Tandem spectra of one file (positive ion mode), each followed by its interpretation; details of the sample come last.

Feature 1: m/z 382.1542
70.065	47	C4H8N+
84.081	4	C5H10N+
86.097	27	C5H12N+
116.071	100	C5H10NO2+
117.073	7
120.080	28	C8H10N+
127.087	5	C6H11N2O+
129.102	4	C6H13N2O+
136.075	8	C8H10NO+
182.049	57
201.123	10	C9H17N2O3+
248.095	5
266.107	33	C11H16N5OS+
270.109	10
382.154	14	C16H24N5O4S+ precursor
Result: C16H24N5O4S+; most likely C16H23N5O4S as [M+H]+. No structure assigned. This scan alone may not settle the call. Confidence 0.86. Elutes at 384 s.
Structure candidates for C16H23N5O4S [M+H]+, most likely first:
- 0.16 CSc1nc(NCC=C(C)CO)c2ncn(C3CC(O)C(CO)O3)c2n1 (in silico)
- 0.84 something else

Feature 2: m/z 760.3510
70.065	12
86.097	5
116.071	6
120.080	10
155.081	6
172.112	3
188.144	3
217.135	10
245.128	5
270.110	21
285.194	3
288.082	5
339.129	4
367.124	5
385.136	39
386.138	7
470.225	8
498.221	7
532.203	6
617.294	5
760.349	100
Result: Low-mass fragments fit 120.080 C8H10N+, 116.071 C5H10NO2+, 86.097 C5H12N+, 70.065 C4H8N+. Possible markers: 120.080 (phenylalanine immonium), 70.065 (proline immonium). Elutes at 382 s.

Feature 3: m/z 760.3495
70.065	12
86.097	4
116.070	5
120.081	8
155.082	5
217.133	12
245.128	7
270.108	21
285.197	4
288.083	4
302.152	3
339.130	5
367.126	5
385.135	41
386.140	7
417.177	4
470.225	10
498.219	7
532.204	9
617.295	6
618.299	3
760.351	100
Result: Low-mass fragments fit 120.081 C8H10N+, 116.070 C5H10NO2+, 86.097 C5H12N+, 70.065 C4H8N+. Possible markers: 120.081 (phenylalanine immonium), 70.065 (proline immonium). Elutes at 383 s.

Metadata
Source: Vibrio coralliilyticus
Mass spectrometer: impact II
Sample: material: bacterial culture from coral isolate; extract: fresh (wet) material
Keywords: microbeMAAST, Burkholderia, Virbrio
